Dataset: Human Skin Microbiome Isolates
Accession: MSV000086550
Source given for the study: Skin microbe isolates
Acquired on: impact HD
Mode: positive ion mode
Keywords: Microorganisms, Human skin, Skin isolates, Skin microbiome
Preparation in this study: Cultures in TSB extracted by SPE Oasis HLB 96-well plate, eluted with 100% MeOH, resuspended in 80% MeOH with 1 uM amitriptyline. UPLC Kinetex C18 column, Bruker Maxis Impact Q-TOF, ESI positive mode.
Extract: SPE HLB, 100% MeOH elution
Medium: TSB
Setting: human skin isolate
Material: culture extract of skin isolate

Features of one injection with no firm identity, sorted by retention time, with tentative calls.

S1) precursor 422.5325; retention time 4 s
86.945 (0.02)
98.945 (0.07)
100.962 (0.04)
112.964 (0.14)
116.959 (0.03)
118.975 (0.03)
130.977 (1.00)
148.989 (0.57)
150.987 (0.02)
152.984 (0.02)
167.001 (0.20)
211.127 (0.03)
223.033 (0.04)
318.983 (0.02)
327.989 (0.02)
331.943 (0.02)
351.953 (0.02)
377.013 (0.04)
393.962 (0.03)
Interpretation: Reads as inorganic or metal-containing ion. (p = 0.80)

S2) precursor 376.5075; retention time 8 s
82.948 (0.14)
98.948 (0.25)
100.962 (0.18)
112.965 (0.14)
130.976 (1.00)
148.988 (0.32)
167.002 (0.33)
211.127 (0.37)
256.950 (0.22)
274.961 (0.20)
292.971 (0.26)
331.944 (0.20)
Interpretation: Reads as inorganic or metal-containing ion. A better scan would help confirm this. (p = 0.78)

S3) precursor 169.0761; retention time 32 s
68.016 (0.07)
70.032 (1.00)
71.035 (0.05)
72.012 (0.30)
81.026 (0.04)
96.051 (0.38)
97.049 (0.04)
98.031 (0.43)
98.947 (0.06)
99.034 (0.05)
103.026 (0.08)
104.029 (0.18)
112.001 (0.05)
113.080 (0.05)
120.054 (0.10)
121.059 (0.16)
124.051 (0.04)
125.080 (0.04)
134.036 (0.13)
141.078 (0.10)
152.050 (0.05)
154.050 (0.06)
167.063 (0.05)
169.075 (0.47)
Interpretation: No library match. No confident formula. By mass alone: 152.050 C11H6N+.

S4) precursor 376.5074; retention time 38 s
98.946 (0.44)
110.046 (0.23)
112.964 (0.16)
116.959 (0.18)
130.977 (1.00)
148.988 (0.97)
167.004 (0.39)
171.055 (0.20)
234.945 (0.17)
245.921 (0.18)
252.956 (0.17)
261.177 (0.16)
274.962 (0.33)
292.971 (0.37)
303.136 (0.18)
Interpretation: Reads as inorganic or metal-containing ion. (p = 0.80)

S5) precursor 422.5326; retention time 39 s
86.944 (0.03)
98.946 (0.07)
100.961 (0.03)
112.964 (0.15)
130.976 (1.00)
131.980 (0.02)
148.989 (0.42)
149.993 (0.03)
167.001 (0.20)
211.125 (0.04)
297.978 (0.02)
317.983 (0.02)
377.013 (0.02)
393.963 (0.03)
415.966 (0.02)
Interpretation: Reads as inorganic or metal-containing ion. (p = 0.80)

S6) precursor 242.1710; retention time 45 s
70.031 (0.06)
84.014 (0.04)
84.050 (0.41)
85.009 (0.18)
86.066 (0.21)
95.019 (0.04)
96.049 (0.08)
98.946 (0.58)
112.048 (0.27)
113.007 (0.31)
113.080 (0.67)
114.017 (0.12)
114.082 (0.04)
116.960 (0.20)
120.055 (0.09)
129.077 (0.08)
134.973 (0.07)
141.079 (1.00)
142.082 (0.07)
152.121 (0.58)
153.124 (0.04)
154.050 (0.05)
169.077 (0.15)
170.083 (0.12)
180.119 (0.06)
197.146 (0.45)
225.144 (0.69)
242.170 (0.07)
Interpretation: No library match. No confident formula. Mass differences fit NH3 to 225.144.

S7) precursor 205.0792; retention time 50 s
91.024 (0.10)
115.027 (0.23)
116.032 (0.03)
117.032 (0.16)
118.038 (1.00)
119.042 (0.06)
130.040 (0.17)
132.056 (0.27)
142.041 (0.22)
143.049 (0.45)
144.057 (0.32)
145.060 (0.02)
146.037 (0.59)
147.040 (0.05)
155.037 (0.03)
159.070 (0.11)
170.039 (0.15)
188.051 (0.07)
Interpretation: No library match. No confident formula.

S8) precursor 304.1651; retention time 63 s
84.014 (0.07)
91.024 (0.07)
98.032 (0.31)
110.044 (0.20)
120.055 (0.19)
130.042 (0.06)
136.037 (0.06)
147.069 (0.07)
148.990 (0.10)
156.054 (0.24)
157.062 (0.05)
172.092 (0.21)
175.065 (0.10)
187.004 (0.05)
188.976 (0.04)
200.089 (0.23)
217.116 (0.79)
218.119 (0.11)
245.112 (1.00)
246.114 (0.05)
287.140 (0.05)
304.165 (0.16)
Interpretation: Reads as magnesium adduct ion (MgC14H29O3Cl+). (p = 0.91)

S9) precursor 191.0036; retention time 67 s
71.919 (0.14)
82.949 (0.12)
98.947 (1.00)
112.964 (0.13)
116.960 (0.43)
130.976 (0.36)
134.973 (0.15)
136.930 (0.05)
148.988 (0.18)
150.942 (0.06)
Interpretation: Reads as inorganic or metal-containing ion. (p = 0.80)

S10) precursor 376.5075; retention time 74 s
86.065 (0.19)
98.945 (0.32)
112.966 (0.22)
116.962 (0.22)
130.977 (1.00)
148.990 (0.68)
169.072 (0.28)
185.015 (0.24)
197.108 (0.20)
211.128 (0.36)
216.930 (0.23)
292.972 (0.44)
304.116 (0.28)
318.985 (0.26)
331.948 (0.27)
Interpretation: Reads as inorganic or metal-containing ion. A better scan would help confirm this. (p = 0.78)

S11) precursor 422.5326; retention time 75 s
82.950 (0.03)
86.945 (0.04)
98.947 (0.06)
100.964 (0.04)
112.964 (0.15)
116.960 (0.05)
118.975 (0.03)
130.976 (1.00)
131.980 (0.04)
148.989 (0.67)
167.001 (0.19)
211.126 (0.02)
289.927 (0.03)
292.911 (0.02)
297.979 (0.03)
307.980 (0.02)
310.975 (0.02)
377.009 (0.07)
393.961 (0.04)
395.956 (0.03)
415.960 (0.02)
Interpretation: Reads as inorganic or metal-containing ion. (p = 0.80)

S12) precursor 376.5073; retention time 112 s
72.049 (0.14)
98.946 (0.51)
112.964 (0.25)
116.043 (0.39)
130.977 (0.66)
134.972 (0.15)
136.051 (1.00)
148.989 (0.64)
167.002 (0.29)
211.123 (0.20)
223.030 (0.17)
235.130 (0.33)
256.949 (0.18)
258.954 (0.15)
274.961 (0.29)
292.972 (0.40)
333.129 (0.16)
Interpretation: Reads as inorganic or metal-containing ion. A better scan would help confirm this. (p = 0.78)

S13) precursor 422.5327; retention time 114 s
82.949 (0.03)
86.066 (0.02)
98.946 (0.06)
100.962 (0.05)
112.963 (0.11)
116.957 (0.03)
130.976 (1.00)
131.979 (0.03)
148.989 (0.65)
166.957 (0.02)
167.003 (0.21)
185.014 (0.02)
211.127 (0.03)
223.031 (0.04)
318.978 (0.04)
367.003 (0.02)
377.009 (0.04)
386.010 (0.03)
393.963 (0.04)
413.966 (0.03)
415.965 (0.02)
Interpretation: Reads as inorganic or metal-containing ion. (p = 0.80)

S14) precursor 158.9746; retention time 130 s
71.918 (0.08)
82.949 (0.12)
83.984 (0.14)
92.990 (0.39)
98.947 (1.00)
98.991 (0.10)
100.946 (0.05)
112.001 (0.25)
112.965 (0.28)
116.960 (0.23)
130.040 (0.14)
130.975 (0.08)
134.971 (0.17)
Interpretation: Reads as inorganic or metal-containing ion. (p = 0.80)

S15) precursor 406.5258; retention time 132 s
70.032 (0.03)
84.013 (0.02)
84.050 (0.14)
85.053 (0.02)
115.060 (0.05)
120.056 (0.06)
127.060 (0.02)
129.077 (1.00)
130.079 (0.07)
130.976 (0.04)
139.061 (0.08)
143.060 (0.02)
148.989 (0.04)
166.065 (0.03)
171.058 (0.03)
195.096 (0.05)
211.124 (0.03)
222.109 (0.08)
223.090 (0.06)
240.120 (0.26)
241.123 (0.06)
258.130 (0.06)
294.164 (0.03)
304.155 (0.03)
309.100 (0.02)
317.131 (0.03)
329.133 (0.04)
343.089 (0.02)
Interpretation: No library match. No confident formula. By mass alone: 139.061 C5H7N4O+, 120.056 C6H6N3+.

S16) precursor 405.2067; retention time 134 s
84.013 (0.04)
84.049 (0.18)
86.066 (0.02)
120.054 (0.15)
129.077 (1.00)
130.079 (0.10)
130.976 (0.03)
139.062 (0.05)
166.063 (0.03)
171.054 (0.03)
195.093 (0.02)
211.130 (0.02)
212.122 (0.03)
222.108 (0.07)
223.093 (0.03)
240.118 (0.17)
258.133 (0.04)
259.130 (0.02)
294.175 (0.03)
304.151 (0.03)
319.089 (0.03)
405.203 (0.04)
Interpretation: Reads as magnesium adduct ion (MgC14H34N2O8Na+). (p = 0.58)

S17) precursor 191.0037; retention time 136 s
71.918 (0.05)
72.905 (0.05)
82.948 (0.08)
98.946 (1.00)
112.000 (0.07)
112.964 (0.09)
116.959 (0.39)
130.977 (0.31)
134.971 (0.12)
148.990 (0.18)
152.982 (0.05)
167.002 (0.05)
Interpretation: Reads as inorganic or metal-containing ion. (p = 0.80)

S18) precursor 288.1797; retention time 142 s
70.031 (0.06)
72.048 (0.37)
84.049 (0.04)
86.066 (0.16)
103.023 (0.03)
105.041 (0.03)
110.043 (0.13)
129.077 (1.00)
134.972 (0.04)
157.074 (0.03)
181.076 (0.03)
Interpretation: Reads as magnesium adduct ion (MgC13H28O5+). (p = 0.64)

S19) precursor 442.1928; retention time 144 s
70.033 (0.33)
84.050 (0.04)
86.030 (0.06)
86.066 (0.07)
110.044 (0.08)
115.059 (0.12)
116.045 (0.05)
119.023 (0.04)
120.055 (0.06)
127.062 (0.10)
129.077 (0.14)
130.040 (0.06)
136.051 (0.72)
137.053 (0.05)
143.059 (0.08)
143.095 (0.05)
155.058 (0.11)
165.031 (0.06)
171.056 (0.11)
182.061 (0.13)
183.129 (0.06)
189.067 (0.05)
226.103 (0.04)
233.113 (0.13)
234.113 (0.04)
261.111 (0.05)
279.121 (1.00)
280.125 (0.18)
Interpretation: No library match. No confident formula. By mass alone: 130.040 C7H4N3+, 120.055 C6H6N3+.
